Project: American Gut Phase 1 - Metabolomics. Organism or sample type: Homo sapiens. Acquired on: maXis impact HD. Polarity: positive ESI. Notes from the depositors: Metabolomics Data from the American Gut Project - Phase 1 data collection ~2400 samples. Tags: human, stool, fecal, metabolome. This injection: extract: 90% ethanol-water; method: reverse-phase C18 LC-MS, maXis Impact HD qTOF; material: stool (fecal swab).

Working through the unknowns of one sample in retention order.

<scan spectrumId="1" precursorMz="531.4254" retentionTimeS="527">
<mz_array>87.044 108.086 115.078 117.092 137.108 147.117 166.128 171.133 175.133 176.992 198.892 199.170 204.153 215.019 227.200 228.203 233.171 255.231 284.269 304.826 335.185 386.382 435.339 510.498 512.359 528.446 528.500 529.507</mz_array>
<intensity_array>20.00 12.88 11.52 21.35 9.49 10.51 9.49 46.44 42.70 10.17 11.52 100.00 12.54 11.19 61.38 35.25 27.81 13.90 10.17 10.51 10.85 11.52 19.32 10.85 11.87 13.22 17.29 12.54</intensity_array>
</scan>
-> Tentative composition C30H59O7+.

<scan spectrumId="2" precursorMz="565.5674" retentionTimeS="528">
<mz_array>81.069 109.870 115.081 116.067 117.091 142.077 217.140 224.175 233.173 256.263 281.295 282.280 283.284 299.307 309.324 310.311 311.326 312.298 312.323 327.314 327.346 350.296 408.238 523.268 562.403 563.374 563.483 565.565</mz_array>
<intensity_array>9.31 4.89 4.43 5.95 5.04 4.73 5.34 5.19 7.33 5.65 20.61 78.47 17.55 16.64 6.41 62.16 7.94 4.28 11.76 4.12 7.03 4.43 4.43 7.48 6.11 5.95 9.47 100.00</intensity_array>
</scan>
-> Tentative composition C36H73N2O2+.
Peak assignments: m/z 565.565 C36H73N2O2+ (precursor) | m/z 310.311 C20H40NO+ | m/z 309.324 C20H41N2+ | m/z 299.307 C18H39N2O+ | m/z 282.280 C18H36NO+ | m/z 281.295 C18H37N2+ | m/z 256.263 C16H34NO+ | m/z 117.091 C6H13O2+ | m/z 81.069 C6H9+
Chance of each structure for C36H72N2O2 [M+H]+: N-[2-(hexadecanoylamino)ethyl]octadecanamide, CCCCCCCCCCCCCCCCCC(=O)NCCNC(=O)CCCCCCCCCCCCCCC, p=20% | N-[4-(hexadecanoylamino)butyl]hexadecanamide, CCCCCCCCCCCCCCCC(=O)NCCCCNC(=O)CCCCCCCCCCCCCCC, p=3% | something else, p=77%

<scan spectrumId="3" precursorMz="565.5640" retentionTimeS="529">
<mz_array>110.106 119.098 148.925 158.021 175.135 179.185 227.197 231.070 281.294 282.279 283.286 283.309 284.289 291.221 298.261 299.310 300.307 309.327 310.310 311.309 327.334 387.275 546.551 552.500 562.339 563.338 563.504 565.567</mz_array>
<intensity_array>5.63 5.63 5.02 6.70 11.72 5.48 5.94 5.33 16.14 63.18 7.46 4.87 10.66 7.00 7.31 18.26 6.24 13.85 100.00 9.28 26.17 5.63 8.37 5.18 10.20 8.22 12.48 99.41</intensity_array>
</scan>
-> [M+H]+ of C36H72N2O2; probably N-[2-(hexadecanoylamino)ethyl]octadecanamide, CCCCCCCCCCCCCCCCCC(=O)NCCNC(=O)CCCCCCCCCCCCCCC or a near isomer. Class: Fatty Acyls. A better scan would help confirm this.
Peak assignments: m/z 565.567 C36H73N2O2+ (precursor) | m/z 310.310 C20H40NO+ | m/z 309.327 C20H41N2+ | m/z 283.309 C18H39N2+ | m/z 282.279 C18H36NO+ | m/z 281.294 C18H37N2+ | m/z 175.135 C12H17N+•
Chance of each structure for C36H72N2O2 [M+H]+: N-[2-(hexadecanoylamino)ethyl]octadecanamide, CCCCCCCCCCCCCCCCCC(=O)NCCNC(=O)CCCCCCCCCCCCCCC, p=74% | something else, p=26%

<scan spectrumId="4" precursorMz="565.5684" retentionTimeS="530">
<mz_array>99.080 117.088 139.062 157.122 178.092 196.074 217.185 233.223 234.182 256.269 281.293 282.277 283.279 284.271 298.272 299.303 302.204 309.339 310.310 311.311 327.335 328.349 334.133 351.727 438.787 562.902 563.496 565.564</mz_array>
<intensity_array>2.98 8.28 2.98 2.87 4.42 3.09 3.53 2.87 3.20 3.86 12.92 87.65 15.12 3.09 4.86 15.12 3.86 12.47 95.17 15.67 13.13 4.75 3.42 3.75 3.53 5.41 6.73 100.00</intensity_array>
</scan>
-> [M+H]+ of C36H72N2O2; probably N-[2-(hexadecanoylamino)ethyl]octadecanamide, CCCCCCCCCCCCCCCCCC(=O)NCCNC(=O)CCCCCCCCCCCCCCC or a near isomer. Class: Fatty Acyls.
Peak assignments: m/z 565.564 C36H73N2O2+ (precursor) | m/z 327.335 C20H43N2O+ | m/z 310.310 C20H40NO+ | m/z 299.303 C18H39N2O+ | m/z 298.272 C18H36NO2+ | m/z 282.277 C18H36NO+ | m/z 281.293 C18H37N2+
Chance of each structure for C36H72N2O2 [M+H]+: N-[2-(hexadecanoylamino)ethyl]octadecanamide, CCCCCCCCCCCCCCCCCC(=O)NCCNC(=O)CCCCCCCCCCCCCCC, p=76% | something else, p=24%

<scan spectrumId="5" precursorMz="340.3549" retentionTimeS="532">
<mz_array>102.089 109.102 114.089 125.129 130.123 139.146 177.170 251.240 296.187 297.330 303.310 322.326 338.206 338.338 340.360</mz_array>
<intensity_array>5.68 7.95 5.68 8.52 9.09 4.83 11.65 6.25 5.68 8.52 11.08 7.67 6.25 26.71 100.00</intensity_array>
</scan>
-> By mass alone: 130.123 C7H16NO+, 109.102 C8H13+.

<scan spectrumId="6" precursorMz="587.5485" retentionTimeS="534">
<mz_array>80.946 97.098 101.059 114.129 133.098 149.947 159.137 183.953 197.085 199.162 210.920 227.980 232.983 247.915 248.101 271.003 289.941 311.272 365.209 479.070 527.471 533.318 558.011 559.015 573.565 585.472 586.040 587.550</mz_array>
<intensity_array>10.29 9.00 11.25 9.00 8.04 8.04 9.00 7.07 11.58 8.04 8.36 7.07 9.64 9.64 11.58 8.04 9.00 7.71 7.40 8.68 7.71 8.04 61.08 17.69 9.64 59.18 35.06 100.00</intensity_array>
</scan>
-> Tentative composition C36H72N2NaO2+. Another ion of the same compound would help confirm this.

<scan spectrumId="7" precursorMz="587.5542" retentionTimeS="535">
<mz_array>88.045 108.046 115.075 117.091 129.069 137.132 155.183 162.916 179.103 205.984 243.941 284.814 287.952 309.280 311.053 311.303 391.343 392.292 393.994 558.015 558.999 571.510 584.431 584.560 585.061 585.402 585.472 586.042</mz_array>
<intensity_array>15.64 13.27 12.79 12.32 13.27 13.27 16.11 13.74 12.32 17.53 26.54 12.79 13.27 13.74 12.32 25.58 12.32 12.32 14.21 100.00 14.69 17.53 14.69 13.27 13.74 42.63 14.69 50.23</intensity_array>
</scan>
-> By mass alone: 137.132 C10H17+, 129.069 C10H9+, 117.091 C6H13O2+.

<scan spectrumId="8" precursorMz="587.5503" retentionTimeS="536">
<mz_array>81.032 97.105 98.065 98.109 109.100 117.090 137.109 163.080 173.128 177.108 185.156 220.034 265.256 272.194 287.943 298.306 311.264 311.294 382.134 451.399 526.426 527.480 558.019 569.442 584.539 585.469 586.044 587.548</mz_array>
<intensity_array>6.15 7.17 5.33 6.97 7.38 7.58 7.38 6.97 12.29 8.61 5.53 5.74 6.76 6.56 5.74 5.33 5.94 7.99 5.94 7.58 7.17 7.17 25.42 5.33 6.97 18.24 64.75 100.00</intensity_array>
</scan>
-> Tentative composition C36H72N2NaO2+. Another ion of the same compound would help confirm this.

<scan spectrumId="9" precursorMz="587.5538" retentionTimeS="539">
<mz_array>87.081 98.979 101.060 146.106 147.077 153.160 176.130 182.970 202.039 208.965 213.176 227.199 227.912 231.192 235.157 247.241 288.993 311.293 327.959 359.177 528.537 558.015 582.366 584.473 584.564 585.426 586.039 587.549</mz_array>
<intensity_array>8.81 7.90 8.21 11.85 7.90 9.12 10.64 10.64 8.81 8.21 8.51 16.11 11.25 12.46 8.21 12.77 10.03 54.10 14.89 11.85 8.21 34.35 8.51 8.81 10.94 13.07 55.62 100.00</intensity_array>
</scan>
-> By mass alone: 101.060 C5H9O2+.

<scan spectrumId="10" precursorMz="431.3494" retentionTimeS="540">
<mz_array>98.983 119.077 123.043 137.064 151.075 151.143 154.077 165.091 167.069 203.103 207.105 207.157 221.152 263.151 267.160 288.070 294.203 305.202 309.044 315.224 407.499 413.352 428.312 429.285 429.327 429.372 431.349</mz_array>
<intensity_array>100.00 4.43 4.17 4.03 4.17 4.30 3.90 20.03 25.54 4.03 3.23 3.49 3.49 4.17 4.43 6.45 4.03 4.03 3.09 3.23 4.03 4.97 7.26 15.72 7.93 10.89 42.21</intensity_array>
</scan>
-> Tentative composition C28H47O3+. A better scan would help confirm this. Some main peaks are unassigned, so the spectrum may be mixed.

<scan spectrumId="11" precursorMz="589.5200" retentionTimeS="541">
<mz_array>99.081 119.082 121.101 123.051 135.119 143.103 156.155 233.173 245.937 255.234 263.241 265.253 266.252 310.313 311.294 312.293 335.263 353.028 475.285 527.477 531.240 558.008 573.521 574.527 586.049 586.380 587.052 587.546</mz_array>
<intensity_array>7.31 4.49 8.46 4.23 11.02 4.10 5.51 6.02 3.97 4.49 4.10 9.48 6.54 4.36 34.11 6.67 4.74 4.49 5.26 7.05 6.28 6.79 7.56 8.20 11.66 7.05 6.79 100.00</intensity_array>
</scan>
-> Tentative composition C38H69O4+. Some main peaks are unassigned, so the spectrum may be mixed.

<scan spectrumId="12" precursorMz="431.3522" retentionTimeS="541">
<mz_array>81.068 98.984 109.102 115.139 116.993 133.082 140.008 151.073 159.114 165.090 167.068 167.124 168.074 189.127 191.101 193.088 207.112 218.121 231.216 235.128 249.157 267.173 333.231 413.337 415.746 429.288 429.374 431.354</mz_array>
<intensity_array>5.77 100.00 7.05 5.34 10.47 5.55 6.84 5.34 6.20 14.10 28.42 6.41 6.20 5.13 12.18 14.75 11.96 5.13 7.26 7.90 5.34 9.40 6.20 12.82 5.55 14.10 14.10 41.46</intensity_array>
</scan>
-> Tentative composition C28H47O3+. Some main peaks are unassigned, so the spectrum may be mixed.

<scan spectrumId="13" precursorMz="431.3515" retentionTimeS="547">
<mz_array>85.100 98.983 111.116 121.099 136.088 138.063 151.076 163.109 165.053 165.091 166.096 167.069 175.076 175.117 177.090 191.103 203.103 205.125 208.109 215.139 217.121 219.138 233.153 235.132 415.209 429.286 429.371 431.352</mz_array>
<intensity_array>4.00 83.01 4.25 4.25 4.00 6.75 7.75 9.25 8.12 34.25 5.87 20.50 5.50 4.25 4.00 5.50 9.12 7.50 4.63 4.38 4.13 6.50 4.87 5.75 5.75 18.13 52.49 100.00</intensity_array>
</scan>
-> Tentative composition C28H47O3+. A better scan would help confirm this.

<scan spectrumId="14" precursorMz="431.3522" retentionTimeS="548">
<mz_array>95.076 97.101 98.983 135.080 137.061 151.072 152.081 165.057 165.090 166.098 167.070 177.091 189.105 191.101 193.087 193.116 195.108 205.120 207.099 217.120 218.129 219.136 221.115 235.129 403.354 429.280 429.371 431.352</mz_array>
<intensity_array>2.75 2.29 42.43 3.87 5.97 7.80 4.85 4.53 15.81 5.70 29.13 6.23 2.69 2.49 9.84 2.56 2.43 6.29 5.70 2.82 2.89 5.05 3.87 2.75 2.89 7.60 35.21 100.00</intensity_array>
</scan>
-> Tentative composition C28H47O3+. A better scan would help confirm this.

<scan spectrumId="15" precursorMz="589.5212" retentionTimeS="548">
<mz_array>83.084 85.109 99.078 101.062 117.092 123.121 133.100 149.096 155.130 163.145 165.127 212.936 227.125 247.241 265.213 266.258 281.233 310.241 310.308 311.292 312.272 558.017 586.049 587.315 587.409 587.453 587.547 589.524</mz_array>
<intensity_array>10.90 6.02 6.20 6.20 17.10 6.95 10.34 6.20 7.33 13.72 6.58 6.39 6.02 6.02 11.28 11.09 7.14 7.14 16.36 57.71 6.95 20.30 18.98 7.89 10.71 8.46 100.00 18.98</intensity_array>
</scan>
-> Tentative composition C38H69O4+. A better scan would help confirm this. Some main peaks are unassigned, so the spectrum may be mixed.

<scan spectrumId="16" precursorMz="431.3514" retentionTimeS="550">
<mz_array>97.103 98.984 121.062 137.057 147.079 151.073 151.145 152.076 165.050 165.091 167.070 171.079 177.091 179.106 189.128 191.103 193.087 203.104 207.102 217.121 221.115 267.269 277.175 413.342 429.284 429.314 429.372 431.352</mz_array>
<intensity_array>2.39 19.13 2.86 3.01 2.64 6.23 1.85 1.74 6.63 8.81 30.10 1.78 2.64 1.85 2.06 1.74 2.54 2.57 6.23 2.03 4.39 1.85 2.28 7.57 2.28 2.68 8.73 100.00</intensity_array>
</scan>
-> Tentative composition C28H47O3+. A better scan would help confirm this.
Peak assignments: m/z 431.352 C28H47O3+ (precursor) | m/z 413.342 C28H45O2+ (loss of H2O) | m/z 267.269 C18H35O+ | m/z 217.121 C14H17O2+ | m/z 207.102 C12H15O3+ | m/z 189.128 C13H17O+ | m/z 179.106 C11H15O2+ | m/z 177.091 C11H13O2+ | m/z 167.070 C9H11O3+ | m/z 165.091 C10H13O2+

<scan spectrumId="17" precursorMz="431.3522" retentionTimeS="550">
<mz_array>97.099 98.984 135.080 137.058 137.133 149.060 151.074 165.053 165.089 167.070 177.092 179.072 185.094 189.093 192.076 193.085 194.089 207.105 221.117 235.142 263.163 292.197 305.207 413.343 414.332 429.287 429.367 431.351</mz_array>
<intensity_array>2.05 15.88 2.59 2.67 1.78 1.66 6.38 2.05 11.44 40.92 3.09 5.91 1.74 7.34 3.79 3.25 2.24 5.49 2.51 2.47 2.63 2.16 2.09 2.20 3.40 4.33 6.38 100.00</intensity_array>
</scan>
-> Tentative composition C28H47O3+. A better scan would help confirm this.

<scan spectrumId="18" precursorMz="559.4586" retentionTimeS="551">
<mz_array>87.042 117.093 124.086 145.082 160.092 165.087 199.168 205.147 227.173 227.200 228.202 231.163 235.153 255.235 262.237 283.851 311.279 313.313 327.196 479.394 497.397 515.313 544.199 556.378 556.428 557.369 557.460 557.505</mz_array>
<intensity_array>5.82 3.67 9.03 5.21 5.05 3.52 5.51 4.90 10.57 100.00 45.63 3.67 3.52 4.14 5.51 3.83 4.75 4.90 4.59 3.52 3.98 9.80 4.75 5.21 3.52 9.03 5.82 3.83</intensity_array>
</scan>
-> C32H63O7+; most likely C32H62O7 as [M+H]+. No structure assigned. A better scan would help confirm this.
Peak assignments: m/z 227.200 C14H27O2+
Chance of each structure: CCCCCCCCCCCC(=O)OCCOCCOCCOCCOC(=O)CCCCCCCCCCC as [M+H]+, p=38% | CCCCCCCCCCCC(=O)OCCOCCOCCOCCOCCOCCOCCCCCCCC as [M+H-H2O]+, p=10% | something else, p=52%

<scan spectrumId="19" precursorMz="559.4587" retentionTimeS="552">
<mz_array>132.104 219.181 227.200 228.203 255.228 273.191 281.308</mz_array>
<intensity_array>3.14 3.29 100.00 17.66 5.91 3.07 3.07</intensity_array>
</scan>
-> The ion is C32H63O7+. A better scan would help confirm this.
Peak assignments: m/z 227.200 C14H27O2+
